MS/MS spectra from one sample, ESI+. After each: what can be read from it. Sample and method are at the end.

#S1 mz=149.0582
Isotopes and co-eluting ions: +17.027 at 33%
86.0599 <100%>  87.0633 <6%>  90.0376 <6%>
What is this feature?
Ion formula probably C9H9O2+. May be an in-source fragment. Some main peaks are unassigned, so the spectrum may be mixed. Observed at 283 s. Collision energy 20.

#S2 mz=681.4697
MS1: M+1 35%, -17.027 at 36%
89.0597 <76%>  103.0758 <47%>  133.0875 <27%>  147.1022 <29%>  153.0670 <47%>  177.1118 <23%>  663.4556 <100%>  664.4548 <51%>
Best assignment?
Neutral losses: H2O to 663.4556. By mass alone: 89.0597 C4H9O2+. Possible markers: 89.0597 (polyethylene glycol unit). No formula scored well. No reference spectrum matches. Observed at 283 s. Collision energy 20.

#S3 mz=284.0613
73.0110 <23%>(C3H5S+)  74.0054 <75%>(C2H4NS+)  84.0443 <20%>(C4H6NO+)  89.0595 <19%>(C4H9O2+)  103.0385 <20%>(C4H7O3+)  116.0528 <15%>(C5H10NS+)  121.0325 <49%>(C4H9O2S+)  130.0501 <59%>(C5H8NO3+)  153.0043 <52%>(C4H9O2S2+)  162.0230 <30%>(C5H8NO3S+)  191.1065 <18%>  196.0461 <100%>(C6H14NO2S2+ (loss of C3H4O3))  225.0239 <48%>(C7H13O4S2+ (loss of C2H5NO))  233.1152 <28%>  238.0565 <50%>(C8H16NO3S2+ (loss of CH2O2))  242.0515 <91%>(C7H16NO4S2+ (loss of C2H2O))  251.1278 <16%>
What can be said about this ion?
Ion formula probably C9H18NO5S2+. Confidence 0.69. Observed at 287 s. Collision energy 20.

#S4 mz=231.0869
89.0386 <100%>(C7H5+)  150.0555 <34%>(C8H8NO2+ (loss of C3H3N3))  185.0831 <80%>(C10H9N4+ (loss of CH2O2))
Identity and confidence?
[M+H]+ of C11H10N4O2; best candidate, uncertain: Hydralazine pyruvate hydrazone, CC(=NNc1nncc2ccccc12)C(=O)O. Confidence 0.53. Observed at 290 s. Collision energy 20.
Chance of each structure for C11H10N4O2 [M+H]+: Hydralazine pyruvate hydrazone, CC(=NNc1nncc2ccccc12)C(=O)O, p=53% | not listed, p=47%

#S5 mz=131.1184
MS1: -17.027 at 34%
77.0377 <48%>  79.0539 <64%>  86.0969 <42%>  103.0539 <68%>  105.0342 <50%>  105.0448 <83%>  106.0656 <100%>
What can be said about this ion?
Ion formula probably C6H15N2O+. The call may need more than this one scan. Some main peaks are unassigned, so the spectrum may be mixed. Observed at 292 s. Collision energy 20.

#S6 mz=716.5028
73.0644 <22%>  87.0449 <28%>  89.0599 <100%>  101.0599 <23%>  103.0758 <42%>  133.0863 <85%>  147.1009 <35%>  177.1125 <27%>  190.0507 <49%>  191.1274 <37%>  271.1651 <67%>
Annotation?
By mass alone: 89.0599 C4H9O2+, 87.0449 C4H7O2+. Possible markers: 89.0599 (polyethylene glycol unit). No formula scored well. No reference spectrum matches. The spectrum may be mixed. Observed at 298 s. Collision energy 20.

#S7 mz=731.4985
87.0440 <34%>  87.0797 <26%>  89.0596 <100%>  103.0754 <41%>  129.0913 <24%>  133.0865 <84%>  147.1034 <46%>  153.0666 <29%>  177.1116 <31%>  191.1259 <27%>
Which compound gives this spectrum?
By mass alone: 89.0596 C4H9O2+, 87.0440 C4H7O2+. Possible markers: 89.0596 (polyethylene glycol unit). No formula scored well. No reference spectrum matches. The spectrum may be mixed. Observed at 300 s. Collision energy 20.

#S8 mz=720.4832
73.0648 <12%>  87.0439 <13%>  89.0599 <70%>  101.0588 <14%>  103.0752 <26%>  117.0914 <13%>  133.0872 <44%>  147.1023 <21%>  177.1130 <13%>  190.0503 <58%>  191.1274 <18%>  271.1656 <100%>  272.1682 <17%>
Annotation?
By mass alone: 89.0599 C4H9O2+, 87.0439 C4H7O2+. Possible markers: 89.0599 (polyethylene glycol unit). Formula candidates: C37H71NO10P+ (score 0.22, explains 100%). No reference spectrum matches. The spectrum may be mixed. Observed at 301 s. Collision energy 20.

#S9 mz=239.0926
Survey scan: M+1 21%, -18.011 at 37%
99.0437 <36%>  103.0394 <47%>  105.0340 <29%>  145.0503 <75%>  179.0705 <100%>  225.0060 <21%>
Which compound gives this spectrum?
Neutral losses: C2H4O2 to 179.0705. Formula candidates: C12H15O5+ (score 0.74, explains 89%). Top candidate: [M+H]+ of C12H14O5. Under C12H15O5+: peaks explained: 179.0705 C10H11O3+, 145.0503 C6H9O4+, 105.0340 C7H5O+, 103.0394 C4H7O3+, 99.0437 C5H7O2+. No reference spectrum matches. Observed at 301 s. Collision energy 20.

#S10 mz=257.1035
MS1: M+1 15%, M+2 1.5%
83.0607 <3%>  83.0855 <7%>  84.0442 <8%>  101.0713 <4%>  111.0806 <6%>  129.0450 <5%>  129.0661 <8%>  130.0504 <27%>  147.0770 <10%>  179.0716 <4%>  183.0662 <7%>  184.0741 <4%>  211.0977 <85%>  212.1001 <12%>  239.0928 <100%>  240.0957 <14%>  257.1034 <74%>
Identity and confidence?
Neutral losses: H2O to 239.0928, CH2O2 to 211.0977. Formula candidates: C13H13N4O2+ (score 0.79, explains 84%). Top candidate: [M+H]+ of C13H12N4O2. Under C13H13N4O2+: main product ions: 239.0928 C13H11N4O+, 211.0977 C12H11N4+, 183.0662 C10H7N4+, 129.0661 C5H9N2O2+, 129.0450 C8H5N2+, 84.0442 C4H6NO+. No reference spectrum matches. Observed at 304 s. Collision energy 20.

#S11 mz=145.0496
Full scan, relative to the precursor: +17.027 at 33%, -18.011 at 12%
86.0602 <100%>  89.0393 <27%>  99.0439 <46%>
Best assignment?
Composition C6H9O4+; not identified further. Some main peaks are unassigned, so the spectrum may be mixed. Observed at 305 s. Collision energy 20.

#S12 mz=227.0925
81.0696 <29%>(C6H9+)  95.0854 <48%>(C7H11+)  99.0442 <48%>(C5H7O2+)  121.0654 <56%>(C8H9O+)  167.0712 <100%>(C9H11O3+ (loss of C2H4O2))
Annotation?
Ion formula probably C11H15O5+. The call may need more than this one scan. Confidence 0.62. The spectrum may be mixed. Observed at 305 s. Collision energy 20.

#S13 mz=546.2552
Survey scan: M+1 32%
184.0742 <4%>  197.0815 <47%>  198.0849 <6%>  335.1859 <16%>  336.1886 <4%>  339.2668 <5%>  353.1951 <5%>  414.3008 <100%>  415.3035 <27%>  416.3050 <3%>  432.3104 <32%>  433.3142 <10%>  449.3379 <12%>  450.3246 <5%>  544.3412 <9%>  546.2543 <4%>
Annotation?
Ion formula probably C25H40NO12+. The call may need more than this one scan. Some main peaks are unassigned, so the spectrum may be mixed. Observed at 309 s. Collision energy 20.

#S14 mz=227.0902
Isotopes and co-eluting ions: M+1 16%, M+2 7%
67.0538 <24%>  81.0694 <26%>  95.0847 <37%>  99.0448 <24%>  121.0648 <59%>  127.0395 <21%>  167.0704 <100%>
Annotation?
Neutral losses: C2H4O2 to 167.0704. Formula candidates: C11H15O5+ (score 0.80, explains 100%). Top candidate: [M+H]+ of C11H14O5. Under C11H15O5+: fragment formulas: 167.0704 C9H11O3+, 127.0395 C6H7O3+, 121.0648 C8H9O+, 99.0448 C5H7O2+, 95.0847 C7H11+, 81.0694 C6H9+, 67.0538 C5H7+. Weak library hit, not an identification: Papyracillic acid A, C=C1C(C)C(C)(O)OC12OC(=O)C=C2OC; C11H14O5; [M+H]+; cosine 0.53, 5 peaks. Observed at 311 s. Collision energy 20.

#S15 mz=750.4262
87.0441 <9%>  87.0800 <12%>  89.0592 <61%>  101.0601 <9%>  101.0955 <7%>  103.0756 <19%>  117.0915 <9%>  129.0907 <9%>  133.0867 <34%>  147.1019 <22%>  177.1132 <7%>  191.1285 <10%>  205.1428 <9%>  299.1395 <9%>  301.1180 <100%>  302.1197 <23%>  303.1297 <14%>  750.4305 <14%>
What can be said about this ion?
By mass alone: 89.0592 C4H9O2+, 87.0441 C4H7O2+. Possible markers: 89.0592 (polyethylene glycol unit). No formula scored well. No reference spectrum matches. The spectrum may be mixed. Observed at 311 s. Collision energy 20.

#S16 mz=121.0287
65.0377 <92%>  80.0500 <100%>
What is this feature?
Ion formula probably C7H5O2+. May be an in-source fragment. Some main peaks are unassigned, so the spectrum may be mixed. Observed at 311 s. Collision energy 20.

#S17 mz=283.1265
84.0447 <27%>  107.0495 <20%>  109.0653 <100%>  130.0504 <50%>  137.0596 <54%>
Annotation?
Formula candidates: C13H19N2O5+ (score 0.10, explains 100%). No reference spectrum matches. Observed at 312 s. Collision energy 20.

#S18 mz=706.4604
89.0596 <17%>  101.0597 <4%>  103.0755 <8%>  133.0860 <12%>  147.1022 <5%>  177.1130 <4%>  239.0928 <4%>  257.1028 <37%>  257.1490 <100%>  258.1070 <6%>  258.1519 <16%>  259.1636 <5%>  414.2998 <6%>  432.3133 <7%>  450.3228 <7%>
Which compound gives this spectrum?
By mass alone: 89.0596 C4H9O2+. Possible markers: 89.0596 (polyethylene glycol unit). Formula candidates: C36H69NO10P+ (score 0.11, explains 100%). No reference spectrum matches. The spectrum may be mixed. Observed at 315 s. Collision energy 20.

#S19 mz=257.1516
69.0697 <6%>(C5H9+)  83.0610 <6%>(C4H7N2+)  83.0855 <24%>(C6H11+)  84.0443 <38%>(C4H6NO+)  101.0709 <10%>(C4H9N2O+)  111.0808 <18%>(C7H11O+)  128.1083 <9%>(C7H14NO+)  129.0444 <7%>(C8H5N2+)  129.0666 <15%>(C5H9N2O2+)  130.0505 <100%>(C5H8NO3+)  145.0502 <8%>(C6H9O4+)  147.0769 <33%>(C5H11N2O3+)  179.0721 <5%>(C10H11O3+ (loss of C2H10N2O))  211.0977 <81%>(C11H15O4+ (loss of CH6N2))  212.1007 <12%>  239.0928 <83%>  240.0952 <13%>  257.1490 <10%>(C12H21N2O4+ precursor)
What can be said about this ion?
Ion C12H21N2O4+, likely [M+H]+ of C12H20N2O4; structure open. Likely class: Carboxylic acids and derivatives. Confidence 0.76. The spectrum may be mixed. Observed at 316 s. Collision energy 20.
Chance of each structure for C12H20N2O4 [M+H]+: N(2)-[(2E)-3-methylhex-2-enoyl]-glutamine, CCCC(C)=CC(=O)NC(CCC(N)=O)C(=O)O, p=7% | 5-amino-2-(hept-3-enoylamino)-5-oxopentanoic acid, CCCC=CCC(=O)NC(CCC(N)=O)C(=O)O (in silico), p=3% | not listed, p=90%

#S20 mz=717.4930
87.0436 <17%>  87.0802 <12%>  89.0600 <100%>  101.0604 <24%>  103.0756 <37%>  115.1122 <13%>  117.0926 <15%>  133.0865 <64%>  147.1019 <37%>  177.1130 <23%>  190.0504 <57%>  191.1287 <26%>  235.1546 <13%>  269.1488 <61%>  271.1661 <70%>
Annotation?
By mass alone: 89.0600 C4H9O2+, 87.0436 C4H7O2+. Possible markers: 89.0600 (polyethylene glycol unit). No formula scored well. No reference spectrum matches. The spectrum may be mixed. Observed at 317 s. Collision energy 20.

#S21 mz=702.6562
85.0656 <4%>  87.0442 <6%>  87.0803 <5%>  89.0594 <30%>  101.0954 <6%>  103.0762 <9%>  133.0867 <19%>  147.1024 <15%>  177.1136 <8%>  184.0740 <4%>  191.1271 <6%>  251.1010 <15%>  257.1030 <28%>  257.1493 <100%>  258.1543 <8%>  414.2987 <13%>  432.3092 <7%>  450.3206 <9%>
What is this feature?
By mass alone: 89.0594 C4H9O2+, 87.0442 C4H7O2+. Possible markers: 89.0594 (polyethylene glycol unit). No formula scored well. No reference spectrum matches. The spectrum may be mixed. Observed at 317 s. Collision energy 20.

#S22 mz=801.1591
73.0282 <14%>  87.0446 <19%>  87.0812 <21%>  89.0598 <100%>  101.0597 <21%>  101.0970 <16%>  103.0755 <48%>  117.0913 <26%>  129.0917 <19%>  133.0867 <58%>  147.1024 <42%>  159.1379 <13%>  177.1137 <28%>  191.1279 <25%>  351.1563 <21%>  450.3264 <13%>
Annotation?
By mass alone: 89.0598 C4H9O2+, 87.0446 C4H7O2+, 73.0282 C3H5O2+. Possible markers: 89.0598 (polyethylene glycol unit). No formula scored well. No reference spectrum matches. The spectrum may be mixed. Observed at 317 s. Collision energy 20.

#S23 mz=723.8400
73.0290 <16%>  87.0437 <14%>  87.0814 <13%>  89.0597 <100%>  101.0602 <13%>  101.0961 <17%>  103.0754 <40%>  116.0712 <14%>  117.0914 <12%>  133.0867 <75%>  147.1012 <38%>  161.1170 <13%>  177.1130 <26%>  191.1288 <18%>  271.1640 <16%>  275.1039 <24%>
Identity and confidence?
By mass alone: 116.0712 C5H10NO2+, 89.0597 C4H9O2+, 87.0437 C4H7O2+, 73.0290 C3H5O2+. Possible markers: 89.0597 (polyethylene glycol unit). No formula scored well. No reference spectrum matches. The spectrum may be mixed. Observed at 318 s. Collision energy 20.

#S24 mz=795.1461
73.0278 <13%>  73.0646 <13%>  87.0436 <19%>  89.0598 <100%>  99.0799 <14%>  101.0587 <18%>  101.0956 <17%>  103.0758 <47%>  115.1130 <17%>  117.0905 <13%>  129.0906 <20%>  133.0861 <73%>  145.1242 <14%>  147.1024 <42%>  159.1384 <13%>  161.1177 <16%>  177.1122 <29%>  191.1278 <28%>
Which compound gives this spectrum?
By mass alone: 145.1242 C8H17O2+, 89.0598 C4H9O2+, 87.0436 C4H7O2+, 73.0278 C3H5O2+. Possible markers: 89.0598 (polyethylene glycol unit). No formula scored well. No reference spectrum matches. The spectrum may be mixed. Observed at 320 s. Collision energy 20.

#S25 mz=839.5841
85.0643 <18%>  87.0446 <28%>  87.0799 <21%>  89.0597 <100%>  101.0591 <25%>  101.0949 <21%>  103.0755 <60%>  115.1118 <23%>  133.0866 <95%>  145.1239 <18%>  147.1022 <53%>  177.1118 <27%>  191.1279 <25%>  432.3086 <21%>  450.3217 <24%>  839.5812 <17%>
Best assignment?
By mass alone: 89.0597 C4H9O2+, 87.0446 C4H7O2+. Possible markers: 89.0597 (polyethylene glycol unit). No formula scored well. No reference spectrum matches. The spectrum may be mixed. Observed at 320 s. Collision energy 20.

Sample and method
Organism: Homo sapiens
Mass spectrometer: Bruker Impact II QqTOF
Study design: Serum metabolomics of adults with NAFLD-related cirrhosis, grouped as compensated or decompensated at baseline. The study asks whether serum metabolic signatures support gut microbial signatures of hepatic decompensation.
Preparation in this study: Serum extracted with methanol and methyl tert-butyl ether, polar phase reconstituted in acetonitrile/water; HILIC (SeQuant ZIC-pHILIC) LC-MS/MS on Bruker Impact II QqTOF, data-dependent acquisition, positive mode.
Material: serum
Method: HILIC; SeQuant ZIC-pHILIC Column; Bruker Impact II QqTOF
Clinical group: decompensated NAFLD-related cirrhosis
Data set: Cirrhosis-related metabolomics study
